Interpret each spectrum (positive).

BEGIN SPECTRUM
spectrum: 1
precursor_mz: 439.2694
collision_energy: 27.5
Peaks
55.0551=15 (C4H7+)
67.0551=100 (C5H7+)
79.0549=14 (C6H7+)
81.0342=30 (C5H5O+)
81.0706=32 (C6H9+)
83.0862=17 (C6H11+)
85.0291=18 (C4H5O2+)
91.0549=24 (C7H7+)
93.0705=16 (C7H9+)
95.0498=15 (C6H7O+)
95.0861=14 (C7H11+)
105.0704=16 (C8H9+)
109.1016=67 (C8H13+)
119.0859=19 (C9H11+)
173.1177=18 (C9H17O3+)
193.1226=35 (C12H17O2+)
211.1330=38 (C12H19O3+)
439.2694=48 (C24H39O7+ (precursor))
END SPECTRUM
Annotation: Likely formula C24H38O7 ([M+H]+, ion C24H39O7+). Estimated probability 0.75.

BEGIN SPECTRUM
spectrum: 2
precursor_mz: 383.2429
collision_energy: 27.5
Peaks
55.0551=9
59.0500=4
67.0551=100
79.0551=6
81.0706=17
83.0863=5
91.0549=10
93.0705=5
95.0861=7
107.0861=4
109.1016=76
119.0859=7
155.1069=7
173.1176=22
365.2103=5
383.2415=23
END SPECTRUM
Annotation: Small ions: 173.1176 C9H17O3+, 155.1069 C9H15O2+, 119.0859 C9H11+, 109.1016 C8H13+, 95.0861 C7H11+, 93.0705 C7H9+, 91.0549 C7H7+, 83.0863 C6H11+, 81.0706 C6H9+.

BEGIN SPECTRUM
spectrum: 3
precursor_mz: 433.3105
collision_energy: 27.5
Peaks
55.0552=29 (C4H7+)
59.0501=69 (C3H7O+)
79.0550=20 (C6H7+)
85.0655=100 (C5H9O+)
91.0549=44 (C7H7+)
93.0704=29 (C7H9+)
95.0861=21 (C7H11+)
105.0704=43 (C8H9+)
107.0861=24 (C8H11+)
119.0859=65 (C9H11+)
121.1015=23 (C9H13+)
125.0963=29 (C8H13O+)
131.0860=25 (C10H11+)
133.1013=28 (C10H13+)
137.0961=26 (C9H13O+)
145.1013=31 (C11H13+)
151.1120=30 (C10H15O+)
157.1015=29 (C12H13+)
END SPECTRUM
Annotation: Ion formula probably C30H41O2+. Class: Prenol lipids. Estimated probability 0.81.
Candidates for C30H42O3 [M+H-H2O]+, with the chance of each: CC(C=CC=C(C)C=CC1=C(C)CC(O)CC1(C)C)=CC=CC=C(C)C=CC(=O)C(C)(C)O 0.06; CC(C=CC=C(C)C=CC12OC1(C)CC(O)CC2(C)C)=CC=CC=C(C)C=CC=C(C)CO (in silico) 0.05; none of these 0.89

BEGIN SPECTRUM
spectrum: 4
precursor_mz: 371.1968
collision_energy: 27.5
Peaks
117.0703=4 (C9H9+)
144.0810=100 (C10H10N+)
371.1969=50 (C21H27N2O4+ (precursor))
END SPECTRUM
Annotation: [M+H]+ of C21H26N2O4; a weak lead is COC(=O)C1C(O)OC(C)C2CN3CCc4c([nH]c5ccccc45)C3CC21 or something close to it. Estimated probability 0.51.
Candidates for C21H26N2O4 [M+H]+, with the chance of each: COC(=O)C1C(O)OC(C)C2CN3CCc4c([nH]c5ccccc45)C3CC21 0.40; none of these 0.60

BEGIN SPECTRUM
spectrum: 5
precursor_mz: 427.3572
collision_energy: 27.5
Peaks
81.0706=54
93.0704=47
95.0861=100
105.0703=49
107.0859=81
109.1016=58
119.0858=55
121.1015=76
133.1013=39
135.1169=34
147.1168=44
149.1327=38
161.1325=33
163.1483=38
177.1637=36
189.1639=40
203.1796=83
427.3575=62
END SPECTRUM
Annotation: Small ions: 163.1483 C12H19+, 161.1325 C12H17+, 149.1327 C11H17+, 147.1168 C11H15+, 135.1169 C10H15+, 133.1013 C10H13+, 121.1015 C9H13+, 119.0858 C9H11+, 109.1016 C8H13+, 107.0859 C8H11+, 105.0703 C8H9+, 95.0861 C7H11+, 93.0704 C7H9+, 81.0706 C6H9+.

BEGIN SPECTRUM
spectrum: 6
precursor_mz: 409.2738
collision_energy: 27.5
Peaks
79.0550=20 (C6H7+)
81.0706=33 (C6H9+)
91.0549=38 (C7H7+)
93.0705=45 (C7H9+)
95.0497=40 (C6H7O+)
95.0861=34 (C7H11+)
105.0704=100 (C8H9+)
107.0860=31 (C8H11+)
119.0859=62 (C9H11+)
121.1016=20 (C9H13+)
131.0855=22 (C10H11+)
145.1012=36 (C11H13+)
147.1169=43 (C11H15+)
151.0754=22 (C9H11O2+)
165.0912=30 (C10H13O2+)
175.1119=30 (C12H15O+)
221.1537=57 (C14H21O2+ loss of C13H16O)
409.2734=39 (C27H37O3+ (precursor))
END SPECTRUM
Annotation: Likely formula C27H36O3 ([M+H]+, ion C27H37O3+). Estimated probability 0.80.
Candidates for C27H36O3 [M+H]+, with the chance of each: Apo-10'-violaxanthal, CC(C=CC=O)=CC=CC=C(C)C=CC=C(C)C=CC12OC1(C)CC(O)CC2(C)C 0.23; CC(C=CC=O)=CC=CC=C(C)C=CC=C(C)C1C=C2C(C)(C)CC(O)CC2(C)O1 (in silico) 0.05; CC(=O)CCCC(C)(C)C(=O)C=CC(C)=CC=CC(C)=CC=CC=C(C)C=CC=O 0.03; none of these 0.69

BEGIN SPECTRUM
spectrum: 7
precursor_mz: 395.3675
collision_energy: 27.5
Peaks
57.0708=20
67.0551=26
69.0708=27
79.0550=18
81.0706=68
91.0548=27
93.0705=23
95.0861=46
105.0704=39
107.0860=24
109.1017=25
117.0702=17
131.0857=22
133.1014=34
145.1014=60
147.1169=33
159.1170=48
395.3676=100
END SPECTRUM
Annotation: Ranked ion formulas (unconfirmed): C29H47+ (82% of fragment height). Under C29H47+: assigned ions: 159.1170 C12H15+, 147.1169 C11H15+, 145.1014 C11H13+, 133.1014 C10H13+, 131.0857 C10H11+, 117.0702 C9H9+, 109.1017 C8H13+, 107.0860 C8H11+, 105.0704 C8H9+, 95.0861 C7H11+, 93.0705 C7H9+, 91.0548 C7H7+, 81.0706 C6H9+, 79.0550 C6H7+, 69.0708 C5H9+, 67.0551 C5H7+, 57.0708 C4H9+.

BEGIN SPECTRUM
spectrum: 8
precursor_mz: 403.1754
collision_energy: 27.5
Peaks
67.0551=19 (C5H7+)
79.0549=17 (C6H7+)
91.0548=20 (C7H7+)
137.0596=63 (C8H9O2+)
166.0625=17 (C9H10O3+•)
167.0708=20 (C9H11O3+)
175.0756=25 (C11H11O2+)
181.0500=49 (C9H9O4+)
181.0856=43 (C10H13O3+)
231.1020=18 (C14H15O3+ loss of C8H12O4)
256.0749=21
271.0970=29 (C16H15O4+ loss of C6H12O3)
299.0908=50
314.1150=100 (C18H18O5+•)
321.1089=17
336.1357=20 (C21H20O4+•)
367.1533=33
385.1657=37 (C22H25O6+ loss of H2O)
END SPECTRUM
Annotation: Likely formula C22H26O7 ([M+H]+, ion C22H27O7+). Class: Furanoid lignans. Estimated probability 0.84.
Candidates for C22H26O7 [M+H]+, with the chance of each: COc1cc(C2OCC3C(c4cc(OC)c(OC)c(OC)c4)OCC23)ccc1O 0.18; none of these 0.82

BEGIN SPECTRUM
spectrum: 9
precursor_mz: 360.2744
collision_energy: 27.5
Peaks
55.0549=34 (C4H7+)
67.0550=86 (C5H7+)
69.0706=31 (C5H9+)
71.0500=56 (C4H7O+)
79.0550=92 (C6H7+)
81.0706=40 (C6H9+)
93.0705=82 (C7H9+)
95.0862=35 (C7H11+)
97.1017=25 (C7H13+)
107.0858=36 (C8H11+)
109.1014=40 (C8H13+)
121.1014=76 (C9H13+)
125.0962=23 (C8H13O+)
153.1272=36 (C10H17O+)
155.1063=21 (C9H15O2+)
173.1177=100 (C9H17O3+ loss of C10H21NO2)
189.1127=19 (C9H17O4+ loss of C10H21NO)
275.2005=38 (C18H27O2+ loss of CH11NO3)
END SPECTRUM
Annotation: Likely formula C19H34O5 ([M+NH4]+, ion C19H38NO5+). Estimated probability 0.82.

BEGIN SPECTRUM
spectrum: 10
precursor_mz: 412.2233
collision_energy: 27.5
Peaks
70.0659=8 (C4H8N+)
88.0763=4 (C4H10NO+)
100.0763=5 (C5H10NO+)
102.0919=5 (C5H12NO+)
128.0709=21 (C6H10NO2+)
144.0810=81 (C10H10N+)
180.0814=4 (C13H10N+)
188.0920=37 (C8H14NO4+)
194.0968=3 (C14H12N+)
222.0914=3 (C15H12NO+ loss of C8H18N2O3)
251.1546=10 (C17H19N2+ loss of C6H11NO4)
269.1503=4 (C13H21N2O4+ loss of C10H9N)
412.2236=100 (C23H30N3O4+ (precursor))
END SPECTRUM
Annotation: Ion formula probably C23H30N3O4+. Estimated probability 0.59.

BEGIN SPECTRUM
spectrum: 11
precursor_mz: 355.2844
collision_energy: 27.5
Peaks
55.0551=41 (C4H7+)
67.0551=82 (C5H7+)
69.0707=46 (C5H9+)
79.0550=31 (C6H7+)
81.0706=100 (C6H9+)
83.0863=29 (C6H11+)
91.0546=24 (C7H7+)
93.0705=35 (C7H9+)
95.0861=81 (C7H11+)
107.0858=22 (C8H11+)
109.1016=50 (C8H13+)
119.0858=23 (C9H11+)
121.1015=29 (C9H13+)
123.1171=25 (C9H15+)
133.1013=24 (C10H13+)
245.2265=40 (C18H29+ loss of C3H10O4)
263.2373=48 (C18H31O+ loss of C3H8O3)
337.2746=25 (C21H37O3+ loss of H2O)
END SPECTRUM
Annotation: Likely formula C21H38O4 ([M+H]+, ion C21H39O4+). Estimated probability 0.96.

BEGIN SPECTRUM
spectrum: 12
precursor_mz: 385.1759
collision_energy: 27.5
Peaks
81.0705=5 (C6H9+)
106.0658=6 (C7H8N+)
108.0813=10 (C7H10N+)
120.0448=14 (C7H6NO+)
120.0811=8 (C8H10N+)
130.0654=20 (C9H8N+)
132.0447=6 (C8H6NO+)
134.0968=12 (C9H12N+)
135.1046=5
148.0397=5 (C8H6NO2+)
148.0757=14 (C9H10NO+)
162.0915=36 (C10H12NO+)
178.0865=8 (C10H12NO2+)
190.0863=7 (C11H12NO2+ loss of C10H13NO3)
194.1177=16 (C11H16NO2+ loss of C10H9NO3)
222.1127=100 (C12H16NO3+ loss of C9H9NO2)
357.1812=74 (C20H25N2O4+ loss of CO)
385.1738=23 (C21H25N2O5+ (precursor))
END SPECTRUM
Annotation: Likely formula C21H24N2O5 ([M+H]+, ion C21H25N2O5+). Estimated probability 0.83.

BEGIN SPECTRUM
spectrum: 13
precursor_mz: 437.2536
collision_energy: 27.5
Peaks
55.0551=17 (C4H7+)
67.0551=100 (C5H7+)
79.0549=17 (C6H7+)
81.0706=25 (C6H9+)
83.0499=9 (C5H7O+)
83.0862=12 (C6H11+)
91.0548=16 (C7H7+)
93.0705=19 (C7H9+)
95.0862=9 (C7H11+)
107.0859=9 (C8H11+)
109.1016=71 (C8H13+)
119.0859=8 (C9H11+)
135.1169=9 (C10H15+)
145.1013=11 (C11H13+)
155.1067=11 (C9H15O2+)
163.1118=21 (C11H15O+)
173.1175=16 (C9H17O3+)
437.2536=50 (C24H37O7+ (precursor))
END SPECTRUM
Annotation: Ion formula probably C24H37O7+. Estimated probability 0.59.

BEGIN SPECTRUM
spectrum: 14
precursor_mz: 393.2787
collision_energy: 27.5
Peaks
67.0551=37 (C5H7+)
79.0549=39 (C6H7+)
81.0706=58 (C6H9+)
91.0548=56 (C7H7+)
93.0704=86 (C7H9+)
95.0497=63 (C6H7O+)
95.0861=54 (C7H11+)
105.0703=96 (C8H9+)
107.0860=54 (C8H11+)
117.0701=27 (C9H9+)
119.0858=100 (C9H11+)
121.1014=34 (C9H13+)
131.0856=43 (C10H11+)
133.1014=48 (C10H13+)
143.0858=35 (C11H11+)
145.1013=70 (C11H13+)
157.1014=56 (C12H13+)
159.1169=48 (C12H15+)
END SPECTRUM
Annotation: Likely formula C27H36O2 ([M+H]+, ion C27H37O2+). Class: Prenol lipids. Estimated probability 0.74.
Candidates for C27H36O2 [M+H]+, with the chance of each: 3-hydroxy-10'-apo-alpha-carotenal, CC(C=CC=O)=CC=CC=C(C)C=CC=C(C)C=CC1C(C)=CC(O)CC1(C)C 0.37; none of these 0.63

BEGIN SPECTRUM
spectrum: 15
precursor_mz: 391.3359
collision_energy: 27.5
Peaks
67.0551=17 (C5H7+)
69.0707=13 (C5H9+)
81.0706=26 (C6H9+)
93.0705=19 (C7H9+)
95.0861=33 (C7H11+)
105.0704=19 (C8H9+)
107.0859=24 (C8H11+)
109.1016=21 (C8H13+)
119.0858=20 (C9H11+)
121.1015=17 (C9H13+)
133.1014=17 (C10H13+)
145.1013=26 (C11H13+)
157.1015=14 (C12H13+)
159.1172=18 (C12H15+)
187.1483=27 (C14H19+)
201.1639=27 (C15H21+ loss of C14H22)
241.1952=14 (C18H25+ loss of C11H18)
391.3359=100 (C29H43+ (precursor))
END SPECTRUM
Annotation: Ion formula probably C29H43+. Estimated probability 0.74.

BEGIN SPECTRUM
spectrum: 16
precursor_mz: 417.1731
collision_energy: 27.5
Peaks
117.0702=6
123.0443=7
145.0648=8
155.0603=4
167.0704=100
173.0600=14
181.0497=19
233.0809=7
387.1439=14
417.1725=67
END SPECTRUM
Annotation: Small ions: 123.0443 C7H7O2+, 117.0702 C9H9+. Ranked ion formulas (unconfirmed): C23H29O5S+ (89% of fragment height).

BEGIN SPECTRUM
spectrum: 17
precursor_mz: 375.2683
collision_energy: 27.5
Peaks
67.0551=31 (C5H7+)
79.0549=39 (C6H7+)
81.0706=58 (C6H9+)
91.0548=55 (C7H7+)
93.0705=68 (C7H9+)
95.0498=38 (C6H7O+)
95.0861=38 (C7H11+)
105.0703=100 (C8H9+)
107.0860=44 (C8H11+)
119.0858=74 (C9H11+)
121.1014=66 (C9H13+)
131.0857=38 (C10H11+)
133.1013=45 (C10H13+)
143.0856=34 (C11H11+)
145.1012=58 (C11H13+)
157.1015=40 (C12H13+)
159.1170=27 (C12H15+)
375.2684=34 (C27H35O+ (precursor))
END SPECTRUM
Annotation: Ion formula probably C27H35O+. Estimated probability 0.74.
Candidates, with the chance of each: 3-hydroxy-10'-apo-alpha-carotenal, CC(C=CC=O)=CC=CC=C(C)C=CC=C(C)C=CC1C(C)=CC(O)CC1(C)C as [M+H-H2O]+ 0.13; CC(C=CC=O)=CC=CC=C(C)C=CC=C(C)C=CC1C(C)=CC=CC1(C)C as [M+H]+ (in silico) 0.09; none of these 0.78

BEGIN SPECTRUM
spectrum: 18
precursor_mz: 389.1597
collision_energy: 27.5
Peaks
55.0188=38 (C3H3O+)
65.0394=12 (C5H5+)
85.0291=7 (C4H5O2+)
103.0548=17 (C8H7+)
107.0498=10 (C7H7O+)
129.0703=10 (C10H9+)
131.0495=21 (C9H7O+)
137.0599=35 (C8H9O2+)
149.0602=11 (C9H9O2+)
163.0755=8 (C10H11O2+)
167.0705=22 (C9H11O3+)
175.0755=14 (C11H11O2+)
177.0548=36 (C10H9O3+)
181.0497=100 (C9H9O4+)
189.0911=10 (C12H13O2+)
209.0811=56 (C11H13O4+ loss of C10H12O3)
371.1498=9 (C21H23O6+ loss of H2O)
389.1598=43 (C21H25O7+ (precursor))
END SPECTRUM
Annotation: Likely formula C21H24O7 ([M+H]+, ion C21H25O7+). Class: Furanoid lignans. Estimated probability 0.75.
Candidates for C21H24O7 [M+H]+, with the chance of each: Medioresil, COc1cc(C2OCC3C(c4cc(OC)c(O)c(OC)c4)OCC23)ccc1O 0.12; COc1cc(CC2COCC2C(=O)c2cc(OC)c(O)c(OC)c2)ccc1O (in silico) 0.11; none of these 0.77

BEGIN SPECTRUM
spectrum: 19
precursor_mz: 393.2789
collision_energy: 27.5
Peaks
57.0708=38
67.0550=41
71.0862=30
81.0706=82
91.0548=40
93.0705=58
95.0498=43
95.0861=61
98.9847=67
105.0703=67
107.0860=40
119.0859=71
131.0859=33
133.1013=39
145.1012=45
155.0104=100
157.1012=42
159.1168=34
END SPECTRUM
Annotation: Small ions: 159.1168 C12H15+, 157.1012 C12H13+, 145.1012 C11H13+, 133.1013 C10H13+, 131.0859 C10H11+, 119.0859 C9H11+, 107.0860 C8H11+, 105.0703 C8H9+, 95.0861 C7H11+, 95.0498 C6H7O+, 93.0705 C7H9+, 91.0548 C7H7+, 81.0706 C6H9+, 71.0862 C5H11+. Often a marker: 91.0548 (benzyl or tropylium); isomers are possible.

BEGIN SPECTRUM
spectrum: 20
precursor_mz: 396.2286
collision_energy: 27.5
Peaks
68.0504=26 (C4H6N+)
108.0813=7 (C7H10N+)
143.0857=6 (C11H11+)
144.0810=76 (C10H10N+)
155.0730=5
156.0809=13 (C11H10N+)
158.0967=15 (C11H12N+)
167.0733=7
168.0812=6 (C12H10N+)
170.0967=71 (C12H12N+)
172.0974=9 (C8H14NO3+)
182.0968=28 (C13H12N+)
198.1128=15 (C10H16NO3+ loss of C13H14N2)
199.1233=61 (C13H15N2+ loss of C10H15NO3)
221.1290=5 (C12H17N2O2+ loss of C11H13NO)
251.1570=14
364.2023=12 (C22H26N3O2+ loss of CH4O)
396.2287=100 (C23H30N3O3+ (precursor))
END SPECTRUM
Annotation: Likely formula C23H29N3O3 ([M+H]+, ion C23H30N3O3+). Estimated probability 0.74.

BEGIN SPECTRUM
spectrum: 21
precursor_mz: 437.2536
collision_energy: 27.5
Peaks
55.0551=20 (C4H7+)
67.0551=100 (C5H7+)
79.0549=20 (C6H7+)
81.0706=28 (C6H9+)
83.0498=9 (C5H7O+)
83.0863=14 (C6H11+)
91.0549=18 (C7H7+)
93.0705=23 (C7H9+)
95.0860=13 (C7H11+)
105.0704=10 (C8H9+)
107.0859=13 (C8H11+)
109.1016=75 (C8H13+)
119.0858=14 (C9H11+)
135.1169=11 (C10H15+)
145.1013=11 (C11H13+)
163.1118=23 (C11H15O+)
173.1176=20 (C9H17O3+)
437.2532=47 (C24H37O7+ (precursor))
END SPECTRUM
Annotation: Ion formula probably C24H37O7+. Estimated probability 0.59.

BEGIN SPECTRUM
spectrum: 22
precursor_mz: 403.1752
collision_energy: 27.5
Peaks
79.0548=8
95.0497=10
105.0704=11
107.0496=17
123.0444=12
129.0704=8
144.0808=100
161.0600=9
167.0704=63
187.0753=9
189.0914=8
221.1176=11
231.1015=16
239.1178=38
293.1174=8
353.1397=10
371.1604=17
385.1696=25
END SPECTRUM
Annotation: Likely formula C22H26O7 ([M+H]+, ion C22H27O7+).

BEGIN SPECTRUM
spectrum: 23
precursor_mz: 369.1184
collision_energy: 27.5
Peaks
89.0392=11 (C7H5+)
117.0338=25 (C8H5O+)
135.0441=7 (C8H7O2+)
145.0285=52 (C9H5O2+)
149.0599=7 (C9H9O2+)
160.0760=9
163.0392=16 (C9H7O3+)
177.0548=100 (C10H9O3+ loss of C7H12O6)
265.1340=10
END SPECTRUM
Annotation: [M+H]+ of C17H20O9; best candidate, uncertain: 3-O-Feruloylquinic acid, COc1cc(C=CC(=O)OC2CC(O)(C(=O)O)CC(O)C2O)ccc1O. Class: Organooxygen compounds. Estimated probability 0.66.
Candidates for C17H20O9 [M+H]+, with the chance of each: 3-O-Feruloylquinic acid, COc1cc(C=CC(=O)OC2CC(O)(C(=O)O)CC(O)C2O)ccc1O 0.66; COc1ccc(C=CC(=O)OC2CC(O)(C(=O)O)CC(O)C2O)cc1O 0.08; 4-Feruloylquinic acid, COc1cc(C=CC(=O)OC2C(O)CC(O)(C(=O)O)CC2O)ccc1O 0.04; none of these 0.22

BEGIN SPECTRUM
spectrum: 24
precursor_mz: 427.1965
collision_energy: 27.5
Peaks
57.0344=20 (C3H5O+)
67.0550=21 (C5H7+)
69.0344=45 (C4H5O+)
79.0549=24 (C6H7+)
81.0342=100 (C5H5O+)
81.0706=24 (C6H9+)
83.0499=34 (C5H7O+)
93.0705=35 (C7H9+)
97.0290=38 (C5H5O2+)
109.0288=23 (C6H5O2+)
111.0445=21 (C6H7O2+)
127.0393=23 (C6H7O3+)
135.1171=26 (C10H15+)
153.1275=27 (C10H17O+)
163.1119=27 (C11H15O+)
181.1228=20 (C11H17O2+)
227.1279=38 (C12H19O4+)
427.1967=84 (C21H31O9+ (precursor))
END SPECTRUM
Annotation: Ion formula probably C21H31O9+. Estimated probability 0.81.

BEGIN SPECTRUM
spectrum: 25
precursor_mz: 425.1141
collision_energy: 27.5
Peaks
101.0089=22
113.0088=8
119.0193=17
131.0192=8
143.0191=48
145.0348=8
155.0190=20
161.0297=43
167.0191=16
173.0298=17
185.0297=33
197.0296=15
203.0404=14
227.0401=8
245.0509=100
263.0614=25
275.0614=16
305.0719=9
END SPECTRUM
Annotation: Neutral losses: C6H10O5 to 263.0614, C6H12O6 to 245.0509, C12H20O10 to 101.0089. Ranked ion formulas (unconfirmed): C20H22N2NaO5S+ (95% of fragment height).

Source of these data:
Source given for the study: Nyssa sinensis
MS platform: Q Exactive
Title: Reference metabolome of Nyssa sinensis, several tissues, redundant spectra removed
